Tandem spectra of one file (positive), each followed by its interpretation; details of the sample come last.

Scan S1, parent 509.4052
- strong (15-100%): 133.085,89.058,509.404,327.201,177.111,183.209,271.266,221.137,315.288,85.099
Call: C27H57O8+; most likely C27H56O8 as [M+H]+. No structure assigned. RT 406 s.
Peak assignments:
183.209 = C13H27+
315.288 = C19H39O3+
509.404 = C27H57O8+ (precursor)
Ranked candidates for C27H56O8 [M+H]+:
CCCCCCCCCCCCCOCCOCCOCCOCCOCCOCCOCCO (0.27)
CC(C)CCCCCCCCCCOCCOCCOCCOCCOCCOCCOCCO (0.11)
something else (0.62)

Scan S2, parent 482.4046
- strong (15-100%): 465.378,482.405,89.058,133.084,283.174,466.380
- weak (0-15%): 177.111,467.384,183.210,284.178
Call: Tentative composition C25H56NO7+. This scan alone may not settle the call. RT 407 s.

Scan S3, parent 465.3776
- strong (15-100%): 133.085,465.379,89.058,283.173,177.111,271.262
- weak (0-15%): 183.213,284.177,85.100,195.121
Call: Fragments with one fitting formula: 133.085 C6H13O3+. Commonly read as 133.085 (polyethylene glycol unit), though other structures fit. RT 408 s.

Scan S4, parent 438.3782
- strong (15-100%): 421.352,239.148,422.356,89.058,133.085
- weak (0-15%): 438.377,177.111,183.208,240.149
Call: Composition C23H52NO6+; not identified further. This scan alone may not settle the call. RT 409 s.

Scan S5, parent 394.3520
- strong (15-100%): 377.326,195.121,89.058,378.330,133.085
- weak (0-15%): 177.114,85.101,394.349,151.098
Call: C21H48NO5+; most likely C21H44O5 as [M+NH4]+. No structure assigned. RT 409 s.

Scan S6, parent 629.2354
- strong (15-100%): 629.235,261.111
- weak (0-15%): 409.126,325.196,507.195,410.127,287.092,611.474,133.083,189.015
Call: Not annotated. RT 413 s.

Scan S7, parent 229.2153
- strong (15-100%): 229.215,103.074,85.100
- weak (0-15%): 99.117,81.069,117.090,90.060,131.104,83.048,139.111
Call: C14H29O2+; most likely C14H28O2 as [M+H]+. No structure assigned. RT 413 s.

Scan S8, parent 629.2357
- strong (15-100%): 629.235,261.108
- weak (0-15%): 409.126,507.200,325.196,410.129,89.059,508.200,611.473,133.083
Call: Fragments with one fitting formula: 89.059 C4H9O2+. Commonly read as 89.059 (polyethylene glycol unit), though other structures fit. RT 414 s.

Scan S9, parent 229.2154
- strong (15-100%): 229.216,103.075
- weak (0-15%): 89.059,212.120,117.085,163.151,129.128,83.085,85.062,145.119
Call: C14H29O2+; most likely C14H28O2 as [M+H]+. No structure assigned. RT 414 s.

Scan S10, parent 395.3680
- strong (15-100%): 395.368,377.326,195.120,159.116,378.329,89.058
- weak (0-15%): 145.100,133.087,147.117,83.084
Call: Fragments with one fitting formula: 159.116 C12H15+, 145.100 C11H13+. RT 416 s.

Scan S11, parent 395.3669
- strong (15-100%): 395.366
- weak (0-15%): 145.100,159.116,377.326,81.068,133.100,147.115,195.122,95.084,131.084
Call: Tentative composition C29H47+. This scan alone may not settle the call. RT 417 s.
Peak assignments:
131.084 = C10H11+
133.100 = C10H13+
145.100 = C11H13+
147.115 = C11H15+
159.116 = C12H15+
395.366 = C29H47+ (precursor)
Ranked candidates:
Ikshusterol, CCC(CCC(C)C1CCC2C3C(O)C=C4CC(O)CCC4(C)C3CCC12C)C(C)C as [M+H-2H2O]+ (0.11)
CCC(CCC(C)C1CCC2C3C=CC4=CC=CCC4(C)C3CCC12C)C(C)C as [M+H]+ (0.08)
CC=C(CCC(C)C1CCC2C3CC=C4C=CCCC4(C)C3CCC12C)C(C)C as [M+H]+ (0.05)
something else (0.76)

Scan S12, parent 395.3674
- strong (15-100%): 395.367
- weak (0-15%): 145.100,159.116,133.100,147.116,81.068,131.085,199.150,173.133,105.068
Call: Tentative formulas, best first: C29H47+ 0.52. If C29H47+: fragment formulas: 159.116 C12H15+, 147.116 C11H15+, 145.100 C11H13+, 133.100 C10H13+, 131.085 C10H11+, 81.068 C6H9+. RT 419 s.

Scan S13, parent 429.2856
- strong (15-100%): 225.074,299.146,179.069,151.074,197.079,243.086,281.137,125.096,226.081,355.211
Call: C23H41O7+; most likely C23H40O7 as [M+H]+. No structure assigned. RT 419 s.
Peak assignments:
125.096 = C8H13O+
151.074 = C9H11O2+
179.069 = C10H11O3+
197.079 = C10H13O4+
225.074 = C11H13O5+
226.081 = C11H14O5+•
299.146 = C15H23O6+

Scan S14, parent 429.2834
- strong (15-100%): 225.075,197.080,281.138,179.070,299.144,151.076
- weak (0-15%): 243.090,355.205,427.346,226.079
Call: Composition C23H41O7+; not identified further. This scan alone may not settle the call. RT 421 s.

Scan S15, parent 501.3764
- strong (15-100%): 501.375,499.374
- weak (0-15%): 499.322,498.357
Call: Tentative composition C26H54NaO7+. Another ion of the same compound would help confirm this. RT 421 s.

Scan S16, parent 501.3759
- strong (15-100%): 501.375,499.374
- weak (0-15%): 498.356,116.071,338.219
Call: Tentative composition C26H54NaO7+. Another ion of the same compound would help confirm this. RT 421 s.

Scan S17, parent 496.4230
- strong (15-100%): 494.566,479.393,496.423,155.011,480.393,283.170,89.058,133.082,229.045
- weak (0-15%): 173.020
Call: Mass differences fit NH3 to 479.393. Fragments with one fitting formula: 89.058 C4H9O2+. Commonly read as 89.058 (polyethylene glycol unit), though other structures fit. RT 422 s.

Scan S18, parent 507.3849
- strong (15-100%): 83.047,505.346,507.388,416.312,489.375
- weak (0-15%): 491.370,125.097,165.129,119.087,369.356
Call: Unknown. RT 424 s.

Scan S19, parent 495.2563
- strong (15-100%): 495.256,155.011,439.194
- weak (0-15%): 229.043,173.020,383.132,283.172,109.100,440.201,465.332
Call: Fragments with one fitting formula: 109.100 C8H13+. RT 425 s.

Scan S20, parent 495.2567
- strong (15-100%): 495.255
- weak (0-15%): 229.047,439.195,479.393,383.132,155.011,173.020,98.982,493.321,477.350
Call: Unassigned. RT 426 s.

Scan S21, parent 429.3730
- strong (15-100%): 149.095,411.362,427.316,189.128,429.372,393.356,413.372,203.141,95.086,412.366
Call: Composition C29H49O2+; not identified further. This scan alone may not settle the call. RT 427 s.

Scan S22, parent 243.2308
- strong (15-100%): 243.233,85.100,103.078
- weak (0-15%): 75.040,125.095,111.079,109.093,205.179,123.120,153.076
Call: C15H31O2+; most likely C15H30O2 as [M+H]+. No structure assigned. RT 427 s.

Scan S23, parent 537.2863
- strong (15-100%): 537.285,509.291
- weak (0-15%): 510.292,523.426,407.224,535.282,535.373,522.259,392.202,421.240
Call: Tentative composition C33H37N4O3+. This scan alone may not settle the call. RT 428 s.

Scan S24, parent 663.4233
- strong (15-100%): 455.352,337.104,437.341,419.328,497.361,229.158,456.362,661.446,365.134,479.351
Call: No annotation. RT 428 s.

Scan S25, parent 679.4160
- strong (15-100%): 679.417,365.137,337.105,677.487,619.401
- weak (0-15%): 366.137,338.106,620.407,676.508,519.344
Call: Tentative formulas, best first: C36H59N2O10+ 0.08. RT 428 s.

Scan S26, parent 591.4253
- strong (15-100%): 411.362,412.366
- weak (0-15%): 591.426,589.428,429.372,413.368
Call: Tentative composition C35H59O7+. This scan alone may not settle the call. RT 428 s.

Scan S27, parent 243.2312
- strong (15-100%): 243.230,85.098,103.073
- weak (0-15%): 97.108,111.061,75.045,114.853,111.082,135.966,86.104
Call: C15H31O2+; most likely C15H30O2 as [M+H]+. No structure assigned. RT 429 s.

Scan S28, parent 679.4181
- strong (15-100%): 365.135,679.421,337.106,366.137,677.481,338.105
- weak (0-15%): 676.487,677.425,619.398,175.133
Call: Tentative composition C39H60NaO8+. This scan alone may not settle the call. RT 429 s.
Peak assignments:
337.106 = C20H17O5+
365.135 = C22H21O5+
679.421 = C39H60NaO8+ (precursor)

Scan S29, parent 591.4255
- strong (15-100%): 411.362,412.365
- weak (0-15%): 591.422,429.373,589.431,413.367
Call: Tentative composition C35H59O7+. This scan alone may not settle the call. RT 429 s.

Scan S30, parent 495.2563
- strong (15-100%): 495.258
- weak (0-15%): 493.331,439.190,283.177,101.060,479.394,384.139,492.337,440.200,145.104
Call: Mass differences fit C4H8 to 439.190. RT 430 s.

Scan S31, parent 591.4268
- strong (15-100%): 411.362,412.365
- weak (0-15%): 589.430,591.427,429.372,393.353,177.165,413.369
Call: Tentative composition C35H59O7+. This scan alone may not settle the call. RT 430 s.

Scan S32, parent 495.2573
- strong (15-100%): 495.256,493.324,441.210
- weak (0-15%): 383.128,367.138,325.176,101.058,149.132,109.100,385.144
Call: Fragments with one fitting formula: 149.132 C11H17+, 109.100 C8H13+. RT 431 s.

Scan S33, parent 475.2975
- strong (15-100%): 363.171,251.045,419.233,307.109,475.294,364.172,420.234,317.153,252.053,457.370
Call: Tentative composition C28H44O4P+. This scan alone may not settle the call. RT 431 s.
Peak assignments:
251.045 = C12H12O4P+
252.053 = C12H13O4P+•
363.171 = C20H28O4P+
419.233 = C24H36O4P+ loss of C4H8
475.294 = C28H44O4P+ (precursor)
Ranked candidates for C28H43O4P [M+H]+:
CC(C)(C)CC(C)(C)c1ccc(OP(=O)(O)Oc2ccc(C(C)(C)CC(C)(C)C)cc2)cc1 (0.15)
bis(2,4-ditert-butylphenyl) hydrogen phosphate, CC(C)(C)c1ccc(OP(=O)(O)Oc2ccc(C(C)(C)C)cc2C(C)(C)C)c(C(C)(C)C)c1 (0.06)
something else (0.79)

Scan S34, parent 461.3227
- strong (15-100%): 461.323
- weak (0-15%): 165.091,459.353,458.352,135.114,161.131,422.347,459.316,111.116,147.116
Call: Tentative composition C28H45O5+. This scan alone may not settle the call. RT 432 s.

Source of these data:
Species: Homo sapiens
Mass spectrometer: maXis
This injection: material: feces
Data set: Danone fermentation study
Accession: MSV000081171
